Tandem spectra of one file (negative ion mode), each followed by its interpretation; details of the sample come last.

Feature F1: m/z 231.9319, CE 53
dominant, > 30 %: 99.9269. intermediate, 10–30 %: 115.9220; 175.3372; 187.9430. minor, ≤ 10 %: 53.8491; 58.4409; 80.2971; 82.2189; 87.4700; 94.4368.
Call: Likely inorganic or metal-containing ion. RT 10.2 min.

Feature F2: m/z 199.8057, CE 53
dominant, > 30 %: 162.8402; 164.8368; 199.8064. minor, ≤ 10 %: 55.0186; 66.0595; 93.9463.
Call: Likely inorganic or metal-containing ion. RT 10.2 min.

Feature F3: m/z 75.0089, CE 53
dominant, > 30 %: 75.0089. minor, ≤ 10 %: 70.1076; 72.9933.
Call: Ion formula C2H3O3-; adduct and structure open. A better scan would help confirm this. RT 10.2 min.

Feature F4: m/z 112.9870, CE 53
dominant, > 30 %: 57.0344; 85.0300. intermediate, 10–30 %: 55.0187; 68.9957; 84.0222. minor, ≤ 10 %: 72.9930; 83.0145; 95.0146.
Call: No annotation. The spectrum may be mixed. RT 10.2 min.

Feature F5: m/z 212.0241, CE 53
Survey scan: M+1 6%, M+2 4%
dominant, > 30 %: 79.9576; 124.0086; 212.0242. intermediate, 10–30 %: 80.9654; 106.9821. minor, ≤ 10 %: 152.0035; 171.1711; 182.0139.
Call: Probably not a sample metabolite as such: calcium adduct ion, CaC7H10NO4-. RT 10.3 min.

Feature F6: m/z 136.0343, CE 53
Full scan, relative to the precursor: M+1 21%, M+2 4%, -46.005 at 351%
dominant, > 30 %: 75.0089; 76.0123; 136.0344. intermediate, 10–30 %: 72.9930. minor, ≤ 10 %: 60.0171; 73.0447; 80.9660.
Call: Unassigned. RT 10.3 min.

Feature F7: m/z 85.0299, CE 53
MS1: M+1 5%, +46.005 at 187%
dominant, > 30 %: 55.0187 [C3H3O- (CH2O lost)]; 57.0344 [C3H5O- (CO lost)]; 68.9564; 85.0300 [C4H5O2- (precursor)].
Call: C4H5O2-; most likely C4H6O2 as [M-H]-. No structure assigned. RT 10.2 min.
Chance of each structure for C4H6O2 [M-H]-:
  Methacrylic acid, C=C(C)C(=O)O (0.25)
  3-methyl-2H-oxet-4-ol, CC1=C(O)OC1 (0.07)
  Cyclopropane carboxylic acid, O=C(O)C1CC1 (0.07)
  1-(oxiran-2-yl)ethenol, C=C(O)C1CO1 (0.06)
  something else (0.55)

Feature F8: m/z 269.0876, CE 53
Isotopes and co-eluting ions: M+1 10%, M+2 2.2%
dominant, > 30 %: 89.0250 [C3H5O3- (C6H12O6 lost)]. intermediate, 10–30 %: 85.9678. minor, ≤ 10 %: 142.9527; 200.1973.
Call: Tentative composition C9H17O9-. RT 10.2 min.

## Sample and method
Organism or sample type: Rattus norvegicus
Instrument: Thermo Q Exactive Orbitrap
Preparation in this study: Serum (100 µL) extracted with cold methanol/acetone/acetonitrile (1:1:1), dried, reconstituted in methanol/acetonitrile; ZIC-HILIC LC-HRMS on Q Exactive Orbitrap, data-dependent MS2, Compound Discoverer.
This injection: time: 3 weeks treatment; dose: 15 mg/kg/day; treatment: fluoxetine; material: serum; health: chronic social isolation (depression model)
Title: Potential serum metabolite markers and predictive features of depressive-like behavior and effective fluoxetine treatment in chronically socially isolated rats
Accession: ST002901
